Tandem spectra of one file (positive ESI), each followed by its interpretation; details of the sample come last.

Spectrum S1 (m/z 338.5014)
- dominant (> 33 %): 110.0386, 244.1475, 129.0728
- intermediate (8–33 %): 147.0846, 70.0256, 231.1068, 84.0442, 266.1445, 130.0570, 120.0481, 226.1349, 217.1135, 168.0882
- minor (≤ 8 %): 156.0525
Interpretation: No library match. No confident formula. Fragments with one fitting formula: 84.0442 C4H6NO+. It comes off at 3.5 min.

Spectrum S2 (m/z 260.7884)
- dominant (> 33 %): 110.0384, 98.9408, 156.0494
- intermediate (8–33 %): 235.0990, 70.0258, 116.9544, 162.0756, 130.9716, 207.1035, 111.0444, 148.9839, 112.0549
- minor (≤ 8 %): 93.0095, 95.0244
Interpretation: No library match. No confident formula. It comes off at 3.5 min.

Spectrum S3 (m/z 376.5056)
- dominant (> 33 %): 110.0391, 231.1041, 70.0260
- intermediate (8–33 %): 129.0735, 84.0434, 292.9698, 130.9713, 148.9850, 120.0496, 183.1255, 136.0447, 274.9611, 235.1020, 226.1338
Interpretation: Likely inorganic or metal-containing ion. A better scan would help confirm this. Estimated probability 0.63. It comes off at 3.5 min.

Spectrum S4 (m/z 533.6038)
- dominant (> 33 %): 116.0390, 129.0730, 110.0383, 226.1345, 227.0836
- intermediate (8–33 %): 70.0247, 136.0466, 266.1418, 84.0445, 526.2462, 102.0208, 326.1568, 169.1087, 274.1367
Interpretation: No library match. No confident formula. Fragments with one fitting formula: 84.0445 C4H6NO+. It comes off at 3.5 min.

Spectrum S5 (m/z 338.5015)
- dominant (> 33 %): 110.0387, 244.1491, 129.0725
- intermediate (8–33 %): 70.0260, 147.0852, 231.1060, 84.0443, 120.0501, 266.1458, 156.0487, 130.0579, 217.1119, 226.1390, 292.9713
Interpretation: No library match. No confident formula. Fragments with one fitting formula: 84.0443 C4H6NO+. It comes off at 3.5 min.

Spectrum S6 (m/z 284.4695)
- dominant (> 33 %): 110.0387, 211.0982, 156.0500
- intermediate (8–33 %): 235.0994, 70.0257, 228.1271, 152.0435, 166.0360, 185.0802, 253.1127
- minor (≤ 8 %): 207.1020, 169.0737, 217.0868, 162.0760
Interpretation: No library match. No confident formula. It comes off at 3.6 min.

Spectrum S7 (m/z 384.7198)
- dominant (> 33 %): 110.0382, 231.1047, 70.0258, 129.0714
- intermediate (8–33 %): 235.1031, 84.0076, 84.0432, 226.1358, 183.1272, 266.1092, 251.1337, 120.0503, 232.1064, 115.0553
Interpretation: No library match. No confident formula. Fragments with one fitting formula: 84.0076 C3H2NO2+. It comes off at 3.6 min.

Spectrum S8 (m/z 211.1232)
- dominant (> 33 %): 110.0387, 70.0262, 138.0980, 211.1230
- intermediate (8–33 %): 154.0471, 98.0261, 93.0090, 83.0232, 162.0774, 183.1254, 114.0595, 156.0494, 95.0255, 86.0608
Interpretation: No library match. No confident formula. It comes off at 3.6 min.

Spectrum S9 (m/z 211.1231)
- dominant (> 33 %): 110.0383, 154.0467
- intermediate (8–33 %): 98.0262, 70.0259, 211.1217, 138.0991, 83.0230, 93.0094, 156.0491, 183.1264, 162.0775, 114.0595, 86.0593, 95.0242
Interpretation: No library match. No confident formula. It comes off at 3.6 min.

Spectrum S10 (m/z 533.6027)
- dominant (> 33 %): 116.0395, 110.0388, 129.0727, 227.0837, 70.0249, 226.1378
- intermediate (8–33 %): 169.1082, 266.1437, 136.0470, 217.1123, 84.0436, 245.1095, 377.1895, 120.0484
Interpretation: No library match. No confident formula. Fragments with one fitting formula: 169.1082 C7H13N4O+, 84.0436 C4H6NO+. It comes off at 3.7 min.

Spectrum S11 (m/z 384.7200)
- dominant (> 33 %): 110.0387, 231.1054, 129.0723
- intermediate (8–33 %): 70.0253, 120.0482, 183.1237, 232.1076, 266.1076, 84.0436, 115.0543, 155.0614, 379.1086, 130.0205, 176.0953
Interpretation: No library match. No confident formula. Fragments with one fitting formula: 115.0543 C9H7+. It comes off at 3.7 min.

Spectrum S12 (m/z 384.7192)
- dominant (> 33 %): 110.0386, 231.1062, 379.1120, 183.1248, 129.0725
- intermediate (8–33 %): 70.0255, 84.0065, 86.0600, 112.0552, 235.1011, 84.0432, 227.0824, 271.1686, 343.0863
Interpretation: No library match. No confident formula. Fragments with one fitting formula: 86.0600 C4H8NO+. It comes off at 3.7 min.

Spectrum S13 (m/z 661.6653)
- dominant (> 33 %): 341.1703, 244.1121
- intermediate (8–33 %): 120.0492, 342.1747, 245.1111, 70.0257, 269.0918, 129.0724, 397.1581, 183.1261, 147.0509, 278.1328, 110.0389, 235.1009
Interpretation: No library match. No confident formula. It comes off at 4.0 min.

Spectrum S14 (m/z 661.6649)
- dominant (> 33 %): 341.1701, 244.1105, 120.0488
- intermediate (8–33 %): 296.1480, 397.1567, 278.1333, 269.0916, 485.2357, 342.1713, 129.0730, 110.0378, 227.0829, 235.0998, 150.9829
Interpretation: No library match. No confident formula. It comes off at 4.0 min.

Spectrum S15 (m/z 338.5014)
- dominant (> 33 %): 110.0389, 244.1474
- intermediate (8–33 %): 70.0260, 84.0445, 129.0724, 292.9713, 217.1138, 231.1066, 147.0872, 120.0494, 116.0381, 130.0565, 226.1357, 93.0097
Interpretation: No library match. No confident formula. Fragments with one fitting formula: 84.0445 C4H6NO+. It comes off at 4.1 min.

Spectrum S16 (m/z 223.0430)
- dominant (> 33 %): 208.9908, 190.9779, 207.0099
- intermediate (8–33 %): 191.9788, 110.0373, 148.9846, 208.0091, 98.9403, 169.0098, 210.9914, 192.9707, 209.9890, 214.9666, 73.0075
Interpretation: Likely inorganic or metal-containing ion. A better scan would help confirm this. Estimated probability 0.78. It comes off at 4.1 min.

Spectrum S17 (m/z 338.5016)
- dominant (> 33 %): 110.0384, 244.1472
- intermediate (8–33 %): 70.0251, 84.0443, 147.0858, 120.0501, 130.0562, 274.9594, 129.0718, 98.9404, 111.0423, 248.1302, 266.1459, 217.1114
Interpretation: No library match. No confident formula. Fragments with one fitting formula: 84.0443 C4H6NO+. It comes off at 4.1 min.

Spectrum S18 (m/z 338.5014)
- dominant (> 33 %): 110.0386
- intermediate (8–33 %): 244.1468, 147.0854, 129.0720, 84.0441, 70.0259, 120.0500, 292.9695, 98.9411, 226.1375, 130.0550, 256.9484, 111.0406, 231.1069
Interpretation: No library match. No confident formula. Fragments with one fitting formula: 84.0441 C4H6NO+. It comes off at 4.1 min.

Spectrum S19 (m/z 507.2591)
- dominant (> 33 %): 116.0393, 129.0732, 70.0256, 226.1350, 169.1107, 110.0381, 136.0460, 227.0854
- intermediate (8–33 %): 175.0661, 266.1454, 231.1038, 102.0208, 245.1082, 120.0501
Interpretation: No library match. No confident formula. It comes off at 4.1 min.

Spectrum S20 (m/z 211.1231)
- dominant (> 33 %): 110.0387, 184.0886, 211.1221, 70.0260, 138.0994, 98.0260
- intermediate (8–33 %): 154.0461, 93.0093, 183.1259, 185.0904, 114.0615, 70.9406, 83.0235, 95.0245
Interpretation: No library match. No confident formula. It comes off at 4.1 min.

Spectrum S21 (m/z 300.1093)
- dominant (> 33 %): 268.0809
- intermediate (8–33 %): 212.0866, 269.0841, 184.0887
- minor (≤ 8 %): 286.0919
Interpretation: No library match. Formula candidates: C13H18NO7+ 0.38. It comes off at 4.2 min.

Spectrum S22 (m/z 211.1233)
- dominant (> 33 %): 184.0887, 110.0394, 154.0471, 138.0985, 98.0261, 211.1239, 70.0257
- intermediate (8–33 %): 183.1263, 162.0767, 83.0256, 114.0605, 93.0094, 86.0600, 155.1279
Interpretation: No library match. No confident formula. It comes off at 4.2 min.

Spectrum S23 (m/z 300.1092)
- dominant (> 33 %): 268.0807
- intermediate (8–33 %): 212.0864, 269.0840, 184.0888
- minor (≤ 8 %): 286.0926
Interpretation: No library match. Formula candidates: C13H18NO7+ 0.51. Assuming C13H18NO7+: fragment formulas: 286.0926 C12H16NO7+, 268.0807 C12H14NO6+. It comes off at 4.2 min.

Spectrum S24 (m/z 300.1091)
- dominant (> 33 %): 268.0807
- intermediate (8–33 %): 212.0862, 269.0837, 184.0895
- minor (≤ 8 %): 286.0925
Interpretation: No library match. Formula candidates: C13H18NO7+ 0.20. It comes off at 4.2 min.

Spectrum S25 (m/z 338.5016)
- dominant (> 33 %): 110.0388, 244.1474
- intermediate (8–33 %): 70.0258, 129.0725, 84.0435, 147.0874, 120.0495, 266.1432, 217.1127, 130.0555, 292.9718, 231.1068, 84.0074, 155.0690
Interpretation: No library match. No confident formula. Fragments with one fitting formula: 84.0074 C3H2NO2+. It comes off at 4.3 min.

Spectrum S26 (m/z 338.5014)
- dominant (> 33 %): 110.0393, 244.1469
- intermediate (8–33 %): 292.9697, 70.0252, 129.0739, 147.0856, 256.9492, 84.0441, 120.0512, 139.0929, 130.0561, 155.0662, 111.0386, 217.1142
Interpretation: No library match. No confident formula. Fragments with one fitting formula: 84.0441 C4H6NO+. It comes off at 4.4 min.

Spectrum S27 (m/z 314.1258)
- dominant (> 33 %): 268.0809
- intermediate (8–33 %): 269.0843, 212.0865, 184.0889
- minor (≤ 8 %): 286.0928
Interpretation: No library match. Formula candidates: C14H20NO7+ 0.08. It comes off at 4.4 min.

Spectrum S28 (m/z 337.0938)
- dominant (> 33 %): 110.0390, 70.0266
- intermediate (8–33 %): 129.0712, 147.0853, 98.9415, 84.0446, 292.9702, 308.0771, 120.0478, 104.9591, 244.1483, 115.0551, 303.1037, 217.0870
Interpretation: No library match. No confident formula. Fragments with one fitting formula: 84.0446 C4H6NO+. It comes off at 4.7 min.

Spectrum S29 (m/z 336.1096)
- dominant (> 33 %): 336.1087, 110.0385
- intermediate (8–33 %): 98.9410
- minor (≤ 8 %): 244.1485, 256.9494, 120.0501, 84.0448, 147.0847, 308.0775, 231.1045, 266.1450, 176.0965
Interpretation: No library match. No confident formula. Precursor loses C2H4 to 308.0775. Fragments with one fitting formula: 84.0448 C4H6NO+. It comes off at 4.8 min.

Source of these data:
Acquired on: impact HD
Preparation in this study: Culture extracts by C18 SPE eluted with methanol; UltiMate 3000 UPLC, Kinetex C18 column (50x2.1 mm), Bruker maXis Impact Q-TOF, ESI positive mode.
Run type: pooled QC
Data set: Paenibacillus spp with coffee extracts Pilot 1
Keywords: Paenibacillus, Coffee
